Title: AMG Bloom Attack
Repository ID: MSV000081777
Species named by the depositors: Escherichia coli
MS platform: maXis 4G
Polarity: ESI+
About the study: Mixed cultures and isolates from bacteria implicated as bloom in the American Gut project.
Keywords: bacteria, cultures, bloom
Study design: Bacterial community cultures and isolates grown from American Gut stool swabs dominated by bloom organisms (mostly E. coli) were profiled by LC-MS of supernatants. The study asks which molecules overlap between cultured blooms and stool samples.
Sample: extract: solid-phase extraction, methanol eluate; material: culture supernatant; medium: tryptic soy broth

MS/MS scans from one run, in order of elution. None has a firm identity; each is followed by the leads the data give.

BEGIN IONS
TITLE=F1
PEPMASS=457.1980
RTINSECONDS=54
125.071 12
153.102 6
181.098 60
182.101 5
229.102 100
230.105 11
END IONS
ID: Ion formula probably C20H33N4O4S2+. Confidence 0.85.
Peak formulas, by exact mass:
- 125.071 C6H9N2O+
- 153.102 C8H13N2O+

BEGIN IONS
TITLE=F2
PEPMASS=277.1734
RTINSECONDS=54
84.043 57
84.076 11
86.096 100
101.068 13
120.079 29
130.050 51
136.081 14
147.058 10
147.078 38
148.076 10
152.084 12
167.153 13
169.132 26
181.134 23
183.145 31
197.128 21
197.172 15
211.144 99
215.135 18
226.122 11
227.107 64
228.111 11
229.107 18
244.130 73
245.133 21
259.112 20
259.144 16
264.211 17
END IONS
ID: By mass alone: 86.096 C5H12N+. Formula: undetermined. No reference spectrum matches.

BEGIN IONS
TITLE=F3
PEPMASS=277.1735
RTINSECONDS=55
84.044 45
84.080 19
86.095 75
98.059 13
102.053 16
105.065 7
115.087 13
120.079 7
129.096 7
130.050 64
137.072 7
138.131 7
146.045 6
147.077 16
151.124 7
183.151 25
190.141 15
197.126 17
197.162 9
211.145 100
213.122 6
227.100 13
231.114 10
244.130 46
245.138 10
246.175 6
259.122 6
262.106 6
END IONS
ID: By mass alone: 151.124 C9H15N2+, 115.087 C5H11N2O+, 102.053 C4H8NO2+, 86.095 C5H12N+, 84.080 C5H10N+. Formula: undetermined. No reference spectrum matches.

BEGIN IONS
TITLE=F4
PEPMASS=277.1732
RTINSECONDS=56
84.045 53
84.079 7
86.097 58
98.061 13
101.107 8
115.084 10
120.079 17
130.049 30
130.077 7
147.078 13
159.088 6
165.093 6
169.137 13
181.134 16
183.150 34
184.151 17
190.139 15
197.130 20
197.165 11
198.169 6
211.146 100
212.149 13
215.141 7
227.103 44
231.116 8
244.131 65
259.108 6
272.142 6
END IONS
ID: By mass alone: 101.107 C5H13N2+, 86.097 C5H12N+, 84.079 C5H10N+. Formula: undetermined. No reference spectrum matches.

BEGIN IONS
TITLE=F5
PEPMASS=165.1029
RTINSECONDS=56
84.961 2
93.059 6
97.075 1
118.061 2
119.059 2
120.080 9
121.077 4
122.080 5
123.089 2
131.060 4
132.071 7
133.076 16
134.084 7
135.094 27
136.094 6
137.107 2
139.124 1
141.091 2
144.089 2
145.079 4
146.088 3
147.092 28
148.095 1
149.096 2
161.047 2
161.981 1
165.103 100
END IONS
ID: Likely formula C9H12N2O ([M+H]+, ion C9H13N2O+). Confidence 0.84.
Peak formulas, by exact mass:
- 97.075 C5H9N2+ loss of C4H4O
- 119.059 C7H7N2+ loss of C2H6O
- 120.080 C8H10N+ loss of CH3NO
- 121.077 C7H9N2+ loss of C2H4O
- 131.060 C8H7N2+ loss of CH6O
- 133.076 C8H9N2+ loss of CH4O
- 137.107 C8H13N2+ loss of CO
- 147.092 C9H11N2+ loss of H2O
- 165.103 precursor

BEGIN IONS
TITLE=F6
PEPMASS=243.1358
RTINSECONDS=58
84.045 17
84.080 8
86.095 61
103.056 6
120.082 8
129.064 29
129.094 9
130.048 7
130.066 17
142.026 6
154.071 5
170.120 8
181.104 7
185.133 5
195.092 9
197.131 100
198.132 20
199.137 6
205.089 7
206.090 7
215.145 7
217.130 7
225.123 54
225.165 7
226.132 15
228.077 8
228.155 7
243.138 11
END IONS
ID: Ion formula probably C11H19N2O4+. Another ion of the same compound would help confirm this. Confidence 0.65.
Peak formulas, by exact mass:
- 84.045 C4H6NO+
- 84.080 C5H10N+
- 86.095 C5H12N+
- 130.048 C5H8NO3+
- 130.066 C9H8N+
- 225.123 C11H17N2O3+ loss of H2O

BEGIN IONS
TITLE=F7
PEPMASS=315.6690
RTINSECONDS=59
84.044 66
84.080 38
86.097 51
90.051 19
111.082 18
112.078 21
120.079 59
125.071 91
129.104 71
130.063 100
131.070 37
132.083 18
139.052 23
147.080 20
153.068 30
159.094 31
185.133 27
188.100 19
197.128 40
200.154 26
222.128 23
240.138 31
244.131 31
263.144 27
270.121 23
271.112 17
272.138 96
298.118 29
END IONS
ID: By mass alone: 86.097 C5H12N+, 84.080 C5H10N+. Formula: undetermined. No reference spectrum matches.

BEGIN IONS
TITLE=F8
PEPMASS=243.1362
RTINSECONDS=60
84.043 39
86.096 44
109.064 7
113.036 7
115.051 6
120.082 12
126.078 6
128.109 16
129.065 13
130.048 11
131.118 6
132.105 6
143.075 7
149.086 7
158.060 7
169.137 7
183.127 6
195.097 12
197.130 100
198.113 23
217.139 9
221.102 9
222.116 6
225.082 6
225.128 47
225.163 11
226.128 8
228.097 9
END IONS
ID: Ion formula probably C11H19N2O4+.

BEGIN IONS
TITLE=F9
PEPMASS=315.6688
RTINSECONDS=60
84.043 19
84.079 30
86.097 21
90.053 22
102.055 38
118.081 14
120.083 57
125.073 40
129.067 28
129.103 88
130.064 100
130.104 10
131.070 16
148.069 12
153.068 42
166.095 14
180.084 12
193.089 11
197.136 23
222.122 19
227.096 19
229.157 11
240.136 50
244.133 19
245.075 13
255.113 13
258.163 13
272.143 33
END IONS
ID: By mass alone: 102.055 C4H8NO2+, 86.097 C5H12N+, 84.079 C5H10N+. Formula: undetermined. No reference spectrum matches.

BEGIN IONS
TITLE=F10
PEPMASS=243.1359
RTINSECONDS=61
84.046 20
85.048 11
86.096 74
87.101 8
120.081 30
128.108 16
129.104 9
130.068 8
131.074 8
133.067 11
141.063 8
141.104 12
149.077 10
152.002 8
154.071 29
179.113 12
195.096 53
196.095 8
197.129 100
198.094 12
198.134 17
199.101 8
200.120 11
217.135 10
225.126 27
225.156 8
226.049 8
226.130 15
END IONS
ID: Likely formula C11H18N2O4 ([M+H]+, ion C11H19N2O4+). This scan alone may not settle the call. Confidence 0.75.
Peak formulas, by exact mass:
- 84.046 C4H6NO+
- 86.096 C5H12N+
- 120.081 C8H10N+
- 128.108 C7H14NO+
- 196.095 C10H14NO3+ loss of CH5NO
- 197.129 C10H17N2O2+ loss of CH2O2

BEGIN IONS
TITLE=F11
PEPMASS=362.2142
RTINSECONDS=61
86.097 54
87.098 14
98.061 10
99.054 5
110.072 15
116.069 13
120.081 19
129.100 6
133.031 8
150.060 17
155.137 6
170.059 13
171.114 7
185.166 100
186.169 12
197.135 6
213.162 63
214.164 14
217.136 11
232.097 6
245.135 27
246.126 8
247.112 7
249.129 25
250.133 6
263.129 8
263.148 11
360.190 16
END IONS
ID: By mass alone: 116.069 C5H10NO2+, 98.061 C5H8NO+, 86.097 C5H12N+. Formula: undetermined. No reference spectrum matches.

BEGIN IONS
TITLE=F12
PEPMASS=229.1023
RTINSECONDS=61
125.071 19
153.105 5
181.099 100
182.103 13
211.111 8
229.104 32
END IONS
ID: Ion formula C10H17N2O2S+; adduct and structure open.

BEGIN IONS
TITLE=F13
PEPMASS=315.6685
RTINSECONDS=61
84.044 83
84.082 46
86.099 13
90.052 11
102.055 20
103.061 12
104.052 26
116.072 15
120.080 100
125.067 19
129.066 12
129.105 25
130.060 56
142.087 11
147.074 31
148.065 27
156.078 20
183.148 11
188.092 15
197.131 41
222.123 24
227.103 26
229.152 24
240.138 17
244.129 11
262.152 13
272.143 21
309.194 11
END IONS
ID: By mass alone: 102.055 C4H8NO2+. Formula: undetermined. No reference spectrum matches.

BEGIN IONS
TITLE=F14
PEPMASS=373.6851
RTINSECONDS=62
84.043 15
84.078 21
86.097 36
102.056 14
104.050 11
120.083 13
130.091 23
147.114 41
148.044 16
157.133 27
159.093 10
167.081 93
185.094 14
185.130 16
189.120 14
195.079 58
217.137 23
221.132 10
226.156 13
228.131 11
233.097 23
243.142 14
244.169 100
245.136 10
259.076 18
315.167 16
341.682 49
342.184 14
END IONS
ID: By mass alone: 104.050 C7H6N+, 102.056 C4H8NO2+, 86.097 C5H12N+. Formula: undetermined. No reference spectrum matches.

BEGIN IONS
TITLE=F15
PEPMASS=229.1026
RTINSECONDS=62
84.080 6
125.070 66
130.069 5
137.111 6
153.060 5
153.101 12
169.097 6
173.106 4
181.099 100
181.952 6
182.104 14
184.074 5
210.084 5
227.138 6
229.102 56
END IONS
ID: Ion formula probably C10H17N2O2S+.

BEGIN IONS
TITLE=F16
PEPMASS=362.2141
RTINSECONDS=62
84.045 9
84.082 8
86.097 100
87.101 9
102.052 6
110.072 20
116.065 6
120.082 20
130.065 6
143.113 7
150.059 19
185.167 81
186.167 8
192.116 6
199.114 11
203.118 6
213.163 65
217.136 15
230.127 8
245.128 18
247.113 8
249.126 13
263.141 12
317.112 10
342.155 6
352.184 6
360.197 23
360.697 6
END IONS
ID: By mass alone: 86.097 C5H12N+, 84.082 C5H10N+, 84.045 C4H6NO+. Formula: undetermined. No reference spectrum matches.

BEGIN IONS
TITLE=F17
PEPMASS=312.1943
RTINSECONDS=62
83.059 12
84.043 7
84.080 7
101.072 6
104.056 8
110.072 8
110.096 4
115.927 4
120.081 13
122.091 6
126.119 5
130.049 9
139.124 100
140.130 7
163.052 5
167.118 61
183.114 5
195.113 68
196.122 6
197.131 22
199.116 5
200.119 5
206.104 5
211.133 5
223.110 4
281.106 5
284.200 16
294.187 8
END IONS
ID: Precursor loses CO to 284.200. By mass alone: 139.124 C8H15N2+, 84.080 C5H10N+. Formula: undetermined. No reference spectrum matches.

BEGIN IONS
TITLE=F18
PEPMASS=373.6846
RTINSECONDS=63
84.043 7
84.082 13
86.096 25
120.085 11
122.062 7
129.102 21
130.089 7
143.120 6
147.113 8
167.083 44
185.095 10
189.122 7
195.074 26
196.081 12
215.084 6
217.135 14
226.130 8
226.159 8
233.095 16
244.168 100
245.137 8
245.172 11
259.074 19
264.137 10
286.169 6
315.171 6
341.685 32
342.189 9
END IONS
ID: By mass alone: 86.096 C5H12N+, 84.082 C5H10N+. Formula: undetermined. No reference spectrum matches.

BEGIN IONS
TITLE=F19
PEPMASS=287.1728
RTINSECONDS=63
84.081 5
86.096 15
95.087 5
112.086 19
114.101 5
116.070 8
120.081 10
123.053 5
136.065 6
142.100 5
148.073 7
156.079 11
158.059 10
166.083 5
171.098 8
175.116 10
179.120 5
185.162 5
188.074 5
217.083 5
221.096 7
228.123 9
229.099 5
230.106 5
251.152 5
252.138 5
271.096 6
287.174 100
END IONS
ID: Precursor loses 2 H2O to 251.152. By mass alone: 116.070 C5H10NO2+, 86.096 C5H12N+, 84.081 C5H10N+. Formula: undetermined. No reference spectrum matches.
